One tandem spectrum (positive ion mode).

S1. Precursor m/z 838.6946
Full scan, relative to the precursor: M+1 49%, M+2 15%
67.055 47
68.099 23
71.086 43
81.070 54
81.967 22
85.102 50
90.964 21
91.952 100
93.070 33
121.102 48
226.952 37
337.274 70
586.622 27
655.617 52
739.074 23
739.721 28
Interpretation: Ion formula probably C53H92NO6+. RT = 1078 s Energy setting: 27.5.
Annotated peaks: 655.617 C48H79+ | 337.274 C21H37O3+ | 121.102 C9H13+ | 93.070 C7H9+ | 85.102 C6H13+ | 81.070 C6H9+ | 71.086 C5H11+ | 67.055 C5H7+

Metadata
Source: Mus musculus
Instrument: Thermo Q Exactive Orbitrap
Treatment: dimethyl fumarate
Material: blood plasma
Medium: high-fat diet
Sample: sample source: Plasma; chromatography: Reversed phase; Thermo Acclaim C30 (150 x 2.1mm,3um); diet: HFD
Study: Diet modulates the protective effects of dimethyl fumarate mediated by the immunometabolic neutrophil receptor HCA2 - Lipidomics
